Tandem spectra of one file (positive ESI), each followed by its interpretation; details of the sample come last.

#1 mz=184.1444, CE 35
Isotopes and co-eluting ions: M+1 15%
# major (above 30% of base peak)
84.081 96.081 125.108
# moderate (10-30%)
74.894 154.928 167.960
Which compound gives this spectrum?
Tentative composition C9H18N3O+. (p = 0.82). Eluted at 1320 s.
Peak assignments: 125.108: C7H13N2+ (loss of C2H5NO); 96.081: C6H10N+ (loss of C3H8N2O); 84.081: C5H10N+ (loss of C4H8N2O)

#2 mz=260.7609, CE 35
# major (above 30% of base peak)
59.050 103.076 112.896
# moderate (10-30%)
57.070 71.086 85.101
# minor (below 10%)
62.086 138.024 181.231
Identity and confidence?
No confident formula. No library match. The spectrum may be mixed. Eluted at 1318 s.

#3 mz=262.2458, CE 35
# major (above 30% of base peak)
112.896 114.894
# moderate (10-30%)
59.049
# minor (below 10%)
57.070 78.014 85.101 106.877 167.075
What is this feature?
Composition C15H33O3+; not identified further. The selected precursor is its M+1 isotope peak. The spectrum may be mixed. Eluted at 1319 s.

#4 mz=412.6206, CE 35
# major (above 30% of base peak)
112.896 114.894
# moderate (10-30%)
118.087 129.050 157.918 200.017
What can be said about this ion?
Likely inorganic or metal-containing ion. (p = 0.65). Eluted at 1321 s.

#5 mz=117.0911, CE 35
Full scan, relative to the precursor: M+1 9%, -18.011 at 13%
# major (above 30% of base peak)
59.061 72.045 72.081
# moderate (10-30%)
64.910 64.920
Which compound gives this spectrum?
C6H13O2+; most likely C6H12O2 as [M+H]+. No structure assigned. Some main peaks are unassigned, so the spectrum may be mixed. Eluted at 1319 s.

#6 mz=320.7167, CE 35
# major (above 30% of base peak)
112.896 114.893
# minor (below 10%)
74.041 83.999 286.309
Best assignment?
Likely inorganic or metal-containing ion. (p = 0.65). Eluted at 1314 s.

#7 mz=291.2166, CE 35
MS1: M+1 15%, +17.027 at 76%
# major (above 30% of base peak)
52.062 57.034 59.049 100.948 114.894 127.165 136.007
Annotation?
Tentative composition C15H31O5+. Some main peaks are unassigned, so the spectrum may be mixed. Eluted at 1315 s.

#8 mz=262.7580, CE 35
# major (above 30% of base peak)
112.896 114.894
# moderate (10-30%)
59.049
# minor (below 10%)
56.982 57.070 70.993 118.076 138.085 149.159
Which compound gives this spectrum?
No confident formula. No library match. The spectrum may be mixed. Eluted at 1318 s.

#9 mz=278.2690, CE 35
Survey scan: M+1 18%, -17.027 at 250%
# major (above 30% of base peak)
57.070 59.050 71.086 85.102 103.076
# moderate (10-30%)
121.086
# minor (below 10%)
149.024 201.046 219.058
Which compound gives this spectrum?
Tentatively 1-[2-(2-methoxyethoxy)ethoxy]decane, CCCCCCCCCCOCCOCCOC or a related isomer (C15H32O3, [M+NH4]+). (p = 0.52). Eluted at 1317 s.
Peak assignments: 121.086: C5H13O3+ (loss of C10H23N); 103.076: C5H11O2+ (loss of C10H25NO); 85.102: C6H13+ (loss of C9H23NO3); 71.086: C5H11+; 59.050: C3H7O+; 57.070: C4H9+
Possible structures for C15H32O3 [M+NH4]+ (probability): 1-[2-(2-methoxyethoxy)ethoxy]decane, CCCCCCCCCCOCCOCCOC (52%); 2-(1-decoxypropan-2-yloxy)ethanol, CCCCCCCCCCOCC(C)OCCO (4%); something else (44%)

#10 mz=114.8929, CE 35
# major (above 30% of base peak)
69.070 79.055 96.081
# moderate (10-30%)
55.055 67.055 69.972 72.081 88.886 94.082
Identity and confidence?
No confident formula. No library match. Eluted at 1317 s.

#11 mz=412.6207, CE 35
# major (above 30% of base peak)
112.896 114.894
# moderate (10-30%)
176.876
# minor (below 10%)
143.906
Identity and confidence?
Likely inorganic or metal-containing ion. A better scan would help confirm this. (p = 0.78). Eluted at 1316 s.

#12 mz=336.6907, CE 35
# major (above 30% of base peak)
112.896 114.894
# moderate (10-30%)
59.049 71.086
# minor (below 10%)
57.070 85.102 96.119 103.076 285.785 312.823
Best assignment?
Likely inorganic or metal-containing ion. (p = 0.80). Eluted at 1318 s.

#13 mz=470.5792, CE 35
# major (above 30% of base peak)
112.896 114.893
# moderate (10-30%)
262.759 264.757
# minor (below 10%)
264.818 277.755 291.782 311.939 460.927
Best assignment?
Likely inorganic or metal-containing ion. (p = 0.80). Eluted at 1321 s.

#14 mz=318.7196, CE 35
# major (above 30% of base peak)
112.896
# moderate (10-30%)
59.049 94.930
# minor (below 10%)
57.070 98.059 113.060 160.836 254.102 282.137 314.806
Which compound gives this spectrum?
Likely inorganic or metal-containing ion. (p = 0.80) The spectrum may be mixed. Eluted at 1315 s.

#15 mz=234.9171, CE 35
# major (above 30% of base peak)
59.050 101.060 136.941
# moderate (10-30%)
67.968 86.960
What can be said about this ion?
Losses from the precursor: H3PO4 to 136.941. No confident formula. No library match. The spectrum may be mixed. Eluted at 1315 s.

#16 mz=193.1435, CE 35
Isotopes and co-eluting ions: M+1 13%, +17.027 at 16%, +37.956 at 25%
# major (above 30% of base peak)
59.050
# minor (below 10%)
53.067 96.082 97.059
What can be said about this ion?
C9H21O4+; most likely C9H20O4 as [M+H]+. No structure assigned. (p = 0.71). Eluted at 1317 s.
Peak assignments: 59.050: C3H7O+ (loss of C6H14O3)

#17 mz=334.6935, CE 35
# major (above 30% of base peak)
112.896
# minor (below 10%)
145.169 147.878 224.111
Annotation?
Likely inorganic or metal-containing ion. (p = 0.65). Eluted at 1319 s.

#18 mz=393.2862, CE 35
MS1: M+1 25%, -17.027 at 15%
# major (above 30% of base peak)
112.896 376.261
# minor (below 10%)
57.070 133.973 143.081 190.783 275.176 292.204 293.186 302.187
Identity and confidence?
Tentatively CC(C)(C)C(=O)Nc1cc(NC(=O)C(C)(C)C)cc(NC(=O)C(C)(C)C)c1 or a related isomer (C21H33N3O3, [M+NH4]+). (p = 0.51). Eluted at 1318 s.
Peak assignments: 376.261: C21H34N3O3+ (loss of NH3); 293.186: C16H25N2O3+ (loss of C5H12N2); 292.204: C16H26N3O2+ (loss of C5H11NO); 275.176: C16H23N2O2+ (loss of C5H14N2O); 143.081: C6H11N2O2+; 57.070: C4H9+
Possible structures for C21H33N3O3 [M+NH4]+ (probability): CC(C)(C)C(=O)Nc1cc(NC(=O)C(C)(C)C)cc(NC(=O)C(C)(C)C)c1 (43%); something else (57%)

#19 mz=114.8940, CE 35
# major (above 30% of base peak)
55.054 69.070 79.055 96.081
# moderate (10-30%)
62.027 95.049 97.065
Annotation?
No confident formula. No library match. Eluted at 1315 s.

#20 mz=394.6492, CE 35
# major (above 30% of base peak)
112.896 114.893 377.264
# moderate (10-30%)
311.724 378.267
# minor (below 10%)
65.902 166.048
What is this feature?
Likely inorganic or metal-containing ion. A better scan would help confirm this. (p = 0.78). Eluted at 1320 s.

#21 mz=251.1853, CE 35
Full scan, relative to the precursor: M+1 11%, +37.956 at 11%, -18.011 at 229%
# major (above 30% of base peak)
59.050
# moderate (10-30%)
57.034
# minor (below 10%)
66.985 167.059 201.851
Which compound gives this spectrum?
Likely Tetrapropylene glycol, CC(O)COC(C)COC(C)COC(C)CO (C12H26O5, [M+H]+). (p = 0.71). Eluted at 1317 s.
Peak assignments: 59.050: C3H7O+ (loss of C9H20O4); 57.034: C3H5O+ (loss of C9H22O4)
Possible structures for C12H26O5 [M+H]+ (probability): Tetrapropylene glycol, CC(O)COC(C)COC(C)COC(C)CO (71%); CC(O)COC(C)COCC(C)OCC(C)O (5%); something else (24%)

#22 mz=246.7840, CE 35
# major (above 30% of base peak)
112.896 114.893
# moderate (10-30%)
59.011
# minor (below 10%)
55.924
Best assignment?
Likely inorganic or metal-containing ion. A better scan would help confirm this. (p = 0.78). Eluted at 1315 s.

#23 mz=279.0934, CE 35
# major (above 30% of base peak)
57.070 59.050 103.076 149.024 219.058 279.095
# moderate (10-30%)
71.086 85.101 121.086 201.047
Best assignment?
Tentative composition C18H16OP+. The spectrum may be mixed. Eluted at 1318 s.

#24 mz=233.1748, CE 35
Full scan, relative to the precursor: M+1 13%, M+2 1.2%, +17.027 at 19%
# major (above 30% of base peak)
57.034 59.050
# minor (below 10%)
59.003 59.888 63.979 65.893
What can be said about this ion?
Tentative composition C12H25O4+. (p = 0.89). Eluted at 1316 s.
Peak assignments: 59.050: C3H7O+ (loss of C9H18O3); 57.034: C3H5O+ (loss of C9H20O3)
Possible structures (probability): Tetrapropylene glycol, CC(O)COC(C)COC(C)COC(C)CO as [M+H-H2O]+ (5%); 3-[3-(3-prop-2-enoxypropoxy)propoxy]propan-1-ol, C=CCOCCCOCCCOCCCO as [M+H]+ (4%); CC=COC(C)COCC(C)OCC(C)O as [M+H]+ (in silico) (4%); something else (87%)

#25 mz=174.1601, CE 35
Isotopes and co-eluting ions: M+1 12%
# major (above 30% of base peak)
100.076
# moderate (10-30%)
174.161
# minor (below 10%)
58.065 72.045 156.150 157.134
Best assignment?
Tentatively N-[3-(3-aminopropylamino)propyl]acetamide, CC(=O)NCCCNCCCN (C8H19N3O, [M+H]+). (p = 0.52). Eluted at 1317 s.
Peak assignments: 174.161: precursor; 157.134: C8H17N2O+ (loss of NH3); 156.150: C8H18N3+ (loss of H2O); 100.076: C5H10NO+ (loss of C3H10N2); 72.045: C3H6NO+ (loss of C5H14N2); 58.065: C3H8N+ (loss of C5H12N2O)
Possible structures for C8H19N3O [M+H]+ (probability): N-[3-(3-aminopropylamino)propyl]acetamide, CC(=O)NCCCNCCCN (52%); something else (48%)

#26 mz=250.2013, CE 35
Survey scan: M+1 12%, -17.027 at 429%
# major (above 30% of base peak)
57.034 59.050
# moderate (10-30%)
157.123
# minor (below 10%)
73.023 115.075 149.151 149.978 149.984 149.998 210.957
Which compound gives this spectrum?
Tentative composition C12H28NO4+. (p = 0.67). Eluted at 1314 s.
Peak assignments: 157.123: C9H17O2+ (loss of C3H11NO2); 115.075: C6H11O2+ (loss of C6H17NO2); 59.050: C3H7O+ (loss of C9H21NO3); 57.034: C3H5O+ (loss of C9H23NO3)
Possible structures for C12H24O4 [M+NH4]+ (probability): C=CCOCC(C)OCC(C)OCC(C)O (31%); 2-[2-(2-prop-2-enoxypropoxy)propoxy]propan-1-ol, C=CCOC(C)COC(C)COC(C)CO (5%); something else (64%)

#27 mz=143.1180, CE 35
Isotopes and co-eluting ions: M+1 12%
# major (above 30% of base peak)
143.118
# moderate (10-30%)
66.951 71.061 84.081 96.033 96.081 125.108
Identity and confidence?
C7H15N2O+; most likely C7H14N2O as [M+H]+. No structure assigned. (p = 0.83). Eluted at 1319 s.
Peak assignments: 143.118: precursor; 125.108: C7H13N2+ (loss of H2O); 96.081: C6H10N+ (loss of CH5NO); 84.081: C5H10N+ (loss of C2H5NO); 71.061: C3H7N2+ (loss of C4H8O)

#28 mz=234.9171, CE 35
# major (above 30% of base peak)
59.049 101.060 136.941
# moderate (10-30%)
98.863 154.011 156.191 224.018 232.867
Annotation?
Losses from the precursor: H3PO4 to 136.941. No confident formula. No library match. The spectrum may be mixed. Eluted at 1320 s.

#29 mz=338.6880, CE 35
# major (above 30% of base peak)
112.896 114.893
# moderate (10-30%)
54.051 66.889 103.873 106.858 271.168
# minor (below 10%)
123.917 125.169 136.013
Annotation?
Likely inorganic or metal-containing ion. (p = 0.65). Eluted at 1320 s.

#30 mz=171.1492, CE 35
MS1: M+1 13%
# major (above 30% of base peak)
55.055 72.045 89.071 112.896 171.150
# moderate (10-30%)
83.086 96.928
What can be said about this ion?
Tentatively 3-Cyclohexyl-1,1-dimethylurea, CN(C)C(=O)NC1CCCCC1 (C9H18N2O, [M+H]+). (p = 0.60). Eluted at 1314 s.
Peak assignments: 171.150: precursor; 89.071: C3H9N2O+ (loss of C6H10); 83.086: C6H11+ (loss of C3H8N2O); 72.045: C3H6NO+ (loss of C6H13N); 55.055: C4H7+ (loss of C5H12N2O)
Possible structures for C9H18N2O [M+H]+ (probability): 3-Cyclohexyl-1,1-dimethylurea, CN(C)C(=O)NC1CCCCC1 (60%); N,N,4,4,6-pentamethyl-5,6-dihydro-1,3-oxazin-2-amine, CC1CC(C)(C)N=C(N(C)C)O1 (5%); something else (35%)

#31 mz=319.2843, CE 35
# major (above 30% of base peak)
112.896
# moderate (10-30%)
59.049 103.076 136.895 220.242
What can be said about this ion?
No confident formula. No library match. The spectrum may be mixed. Eluted at 1320 s.

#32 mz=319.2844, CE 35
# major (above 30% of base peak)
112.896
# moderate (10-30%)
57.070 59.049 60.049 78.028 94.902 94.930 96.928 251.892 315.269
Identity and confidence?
No confident formula. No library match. The spectrum may be mixed. Eluted at 1315 s.

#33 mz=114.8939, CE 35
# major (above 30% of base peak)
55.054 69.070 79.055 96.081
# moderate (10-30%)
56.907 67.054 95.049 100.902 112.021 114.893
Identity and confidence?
No confident formula. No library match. Eluted at 1320 s.

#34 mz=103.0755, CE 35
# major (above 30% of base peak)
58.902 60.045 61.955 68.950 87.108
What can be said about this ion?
Composition C5H11O2+; not identified further. Possibly formed in the source. Some main peaks are unassigned, so the spectrum may be mixed. Eluted at 1316 s.

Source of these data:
Source: Vibrio cholerae
Acquired on: Thermo Fusion Orbitrap
Study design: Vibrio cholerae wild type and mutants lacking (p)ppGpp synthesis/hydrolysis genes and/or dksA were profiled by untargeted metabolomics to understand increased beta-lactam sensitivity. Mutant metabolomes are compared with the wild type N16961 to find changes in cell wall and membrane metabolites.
Material: bacterial cells
Method: hilic pos
Strain: N16961 background
Sample: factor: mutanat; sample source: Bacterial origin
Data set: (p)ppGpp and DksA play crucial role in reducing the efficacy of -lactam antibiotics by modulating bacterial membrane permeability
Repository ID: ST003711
